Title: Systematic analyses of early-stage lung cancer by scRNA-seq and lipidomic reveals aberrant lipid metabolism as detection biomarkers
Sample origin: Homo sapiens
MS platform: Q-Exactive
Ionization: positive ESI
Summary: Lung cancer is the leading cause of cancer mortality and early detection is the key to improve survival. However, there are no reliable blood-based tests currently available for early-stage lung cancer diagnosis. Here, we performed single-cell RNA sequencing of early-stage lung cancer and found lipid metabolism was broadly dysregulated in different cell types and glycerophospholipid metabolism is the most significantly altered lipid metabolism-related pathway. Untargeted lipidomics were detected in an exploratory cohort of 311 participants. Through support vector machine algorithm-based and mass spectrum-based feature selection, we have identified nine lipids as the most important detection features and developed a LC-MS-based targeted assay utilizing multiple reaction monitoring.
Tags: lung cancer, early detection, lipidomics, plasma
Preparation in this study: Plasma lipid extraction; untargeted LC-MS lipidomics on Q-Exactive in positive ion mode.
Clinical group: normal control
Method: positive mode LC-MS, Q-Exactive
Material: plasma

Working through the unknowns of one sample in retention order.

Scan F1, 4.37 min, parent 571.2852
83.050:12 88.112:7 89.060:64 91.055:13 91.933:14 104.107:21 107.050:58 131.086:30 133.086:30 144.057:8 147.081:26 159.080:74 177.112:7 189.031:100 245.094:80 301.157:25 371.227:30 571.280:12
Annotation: Small ions: 131.086 C10H11+, 104.107 C5H14NO+, 89.060 C4H9O2+. Commonly read as 104.107 (choline), 89.060 (polyethylene glycol unit), though other structures fit. No confident formula. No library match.

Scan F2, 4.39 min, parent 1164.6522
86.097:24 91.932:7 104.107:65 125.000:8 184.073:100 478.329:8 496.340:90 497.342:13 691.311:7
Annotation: Small ions: 104.107 C5H14NO+, 86.097 C5H12N+. Commonly read as 104.107 (choline), though other structures fit. No confident formula. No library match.

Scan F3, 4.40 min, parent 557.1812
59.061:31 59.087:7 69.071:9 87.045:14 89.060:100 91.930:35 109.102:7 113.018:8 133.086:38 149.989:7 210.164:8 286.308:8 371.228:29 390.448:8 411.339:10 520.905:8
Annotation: Small ions: 89.060 C4H9O2+, 87.045 C4H7O2+, 59.061 C2H7N2+. Commonly read as 89.060 (polyethylene glycol unit), though other structures fit. No confident formula. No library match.

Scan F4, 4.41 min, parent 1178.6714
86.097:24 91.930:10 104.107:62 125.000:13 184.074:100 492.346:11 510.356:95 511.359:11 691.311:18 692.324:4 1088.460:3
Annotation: Small ions: 104.107 C5H14NO+, 86.097 C5H12N+. Commonly read as 104.107 (choline), though other structures fit. No confident formula. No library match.

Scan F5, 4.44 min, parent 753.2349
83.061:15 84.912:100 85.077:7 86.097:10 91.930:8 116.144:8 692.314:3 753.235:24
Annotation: Small ions: 116.144 C7H18N+, 86.097 C5H12N+, 83.061 C4H7N2+. No confident formula. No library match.

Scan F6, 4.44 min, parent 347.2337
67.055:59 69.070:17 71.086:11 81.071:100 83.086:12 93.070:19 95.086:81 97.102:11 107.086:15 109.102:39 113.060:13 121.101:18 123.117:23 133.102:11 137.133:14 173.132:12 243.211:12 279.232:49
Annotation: Likely formula C19H35ClO3 ([M+H]+, ion C19H36ClO3+). Another ion of the same compound would help confirm this. Confidence 0.75.

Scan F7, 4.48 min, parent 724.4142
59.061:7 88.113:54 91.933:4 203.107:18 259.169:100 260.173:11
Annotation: Small ions: 88.113 C5H14N+, 59.061 C2H7N2+. No confident formula. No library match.

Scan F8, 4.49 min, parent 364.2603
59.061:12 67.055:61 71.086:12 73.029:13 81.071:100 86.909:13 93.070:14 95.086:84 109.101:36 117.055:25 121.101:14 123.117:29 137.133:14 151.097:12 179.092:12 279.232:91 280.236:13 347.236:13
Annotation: Losses from the precursor: NH3 to 347.236. Likely formula C19H35ClO3 ([M+NH4]+, ion C19H39ClNO3+). Another ion of the same compound would help confirm this. Confidence 0.73.

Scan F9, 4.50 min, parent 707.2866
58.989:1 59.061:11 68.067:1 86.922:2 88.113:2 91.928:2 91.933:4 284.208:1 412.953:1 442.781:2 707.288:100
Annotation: Tentative composition C34H54KO9P2+. Another ion of the same compound would help confirm this.

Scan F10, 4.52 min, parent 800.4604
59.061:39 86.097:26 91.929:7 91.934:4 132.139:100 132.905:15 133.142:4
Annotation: Small ions: 132.139 C7H18NO+, 86.097 C5H12N+, 59.061 C2H7N2+. Commonly read as 86.097 (leucine or isoleucine immonium), though other structures fit. No confident formula. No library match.

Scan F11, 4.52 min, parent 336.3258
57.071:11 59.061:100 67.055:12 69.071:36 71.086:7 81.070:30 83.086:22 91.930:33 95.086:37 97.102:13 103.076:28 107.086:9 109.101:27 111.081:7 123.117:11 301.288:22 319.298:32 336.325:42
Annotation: Losses from the precursor: H2O + NH3 to 301.288. The ion is C22H42NO+. A better scan would help confirm this. Confidence 0.97.

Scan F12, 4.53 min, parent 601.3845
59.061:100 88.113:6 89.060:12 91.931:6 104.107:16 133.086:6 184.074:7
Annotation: Small ions: 104.107 C5H14NO+, 89.060 C4H9O2+, 59.061 C2H7N2+. Commonly read as 104.107 (choline), though other structures fit. Candidate ion formulas, none certain: C34H53N2O7+ (74% of fragment height). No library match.

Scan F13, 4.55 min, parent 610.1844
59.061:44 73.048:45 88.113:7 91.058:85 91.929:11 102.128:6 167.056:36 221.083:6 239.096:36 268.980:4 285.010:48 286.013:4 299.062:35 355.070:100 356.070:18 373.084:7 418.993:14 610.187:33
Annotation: Likely siloxane background ion. Confidence 0.95.

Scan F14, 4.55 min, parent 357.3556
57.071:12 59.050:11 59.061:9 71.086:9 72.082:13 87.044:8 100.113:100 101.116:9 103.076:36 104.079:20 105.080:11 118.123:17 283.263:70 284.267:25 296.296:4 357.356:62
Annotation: Small ions: 118.123 C6H16NO+, 100.113 C6H14N+, 72.082 C4H10N+. No confident formula. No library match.

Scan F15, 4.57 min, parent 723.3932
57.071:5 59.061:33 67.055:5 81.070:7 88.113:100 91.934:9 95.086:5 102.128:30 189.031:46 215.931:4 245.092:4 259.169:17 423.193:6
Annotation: Small ions: 102.128 C6H16N+, 88.113 C5H14N+, 59.061 C2H7N2+. No confident formula. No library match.

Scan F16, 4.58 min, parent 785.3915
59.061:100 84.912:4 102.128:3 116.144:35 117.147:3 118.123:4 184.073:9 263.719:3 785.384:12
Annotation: Small ions: 116.144 C7H18N+, 59.061 C2H7N2+. No confident formula. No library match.

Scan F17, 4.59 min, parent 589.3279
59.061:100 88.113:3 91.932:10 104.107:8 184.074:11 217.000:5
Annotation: Small ions: 104.107 C5H14NO+, 59.061 C2H7N2+. No confident formula. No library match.

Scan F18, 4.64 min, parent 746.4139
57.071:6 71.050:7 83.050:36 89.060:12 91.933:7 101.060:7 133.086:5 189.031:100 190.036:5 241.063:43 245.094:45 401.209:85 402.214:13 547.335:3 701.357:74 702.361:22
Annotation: Losses from the precursor: C2H7N to 701.357. Small ions: 89.060 C4H9O2+, 57.071 C4H9+. No confident formula. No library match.

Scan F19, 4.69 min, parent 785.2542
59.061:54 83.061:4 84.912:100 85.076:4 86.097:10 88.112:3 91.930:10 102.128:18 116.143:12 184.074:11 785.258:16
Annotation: Small ions: 116.143 C7H18N+, 102.128 C6H16N+, 59.061 C2H7N2+. No confident formula. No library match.

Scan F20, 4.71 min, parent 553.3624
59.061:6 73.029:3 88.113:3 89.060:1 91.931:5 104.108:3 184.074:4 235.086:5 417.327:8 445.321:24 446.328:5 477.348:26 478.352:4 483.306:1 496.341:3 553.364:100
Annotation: Small ions: 104.108 C5H14NO+, 88.113 C5H14N+, 59.061 C2H7N2+. Candidate ion formulas, none certain: C33H49N2O5+ (88% of fragment height). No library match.

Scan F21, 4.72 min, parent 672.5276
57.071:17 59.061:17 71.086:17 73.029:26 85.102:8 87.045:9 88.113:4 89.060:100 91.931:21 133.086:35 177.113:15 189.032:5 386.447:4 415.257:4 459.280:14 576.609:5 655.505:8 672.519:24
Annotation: Tentative composition C34H74NO11+. A better scan would help confirm this. Confidence 0.70.
Candidates for C34H70O11 [M+NH4]+, with the chance of each: CCCCCCCCCCCCCCOCCOCCOCCOCCOCCOCCOCCOCCOCCOCCO, p=0.25; CCCCCCCCOCCOCCOCCOCCOCCOCCOCCOCCOCCOCCOCCCCCC, p=0.09; not listed, p=0.66

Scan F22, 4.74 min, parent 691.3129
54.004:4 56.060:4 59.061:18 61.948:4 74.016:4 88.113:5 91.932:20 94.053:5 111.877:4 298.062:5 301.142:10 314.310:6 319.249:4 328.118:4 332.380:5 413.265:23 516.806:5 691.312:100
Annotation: Tentative composition C34H54NaO9P2+. Another ion of the same compound would help confirm this.

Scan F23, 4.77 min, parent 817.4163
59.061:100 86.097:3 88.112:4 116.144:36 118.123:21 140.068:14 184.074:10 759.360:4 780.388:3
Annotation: Small ions: 118.123 C6H16NO+, 116.144 C7H18N+, 59.061 C2H7N2+. No confident formula. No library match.

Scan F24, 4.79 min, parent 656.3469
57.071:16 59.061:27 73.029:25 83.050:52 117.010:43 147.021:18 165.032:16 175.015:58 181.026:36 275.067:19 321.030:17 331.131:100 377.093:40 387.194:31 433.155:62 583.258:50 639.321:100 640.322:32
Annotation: Losses from the precursor: NH3 to 639.321. Small ions: 73.029 C3H5O2+, 59.061 C2H7N2+, 57.071 C4H9+. No confident formula. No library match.

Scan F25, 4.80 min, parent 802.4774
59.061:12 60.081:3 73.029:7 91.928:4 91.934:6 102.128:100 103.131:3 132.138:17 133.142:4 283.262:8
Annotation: Small ions: 132.138 C7H18NO+, 102.128 C6H16N+, 59.061 C2H7N2+. No confident formula. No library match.
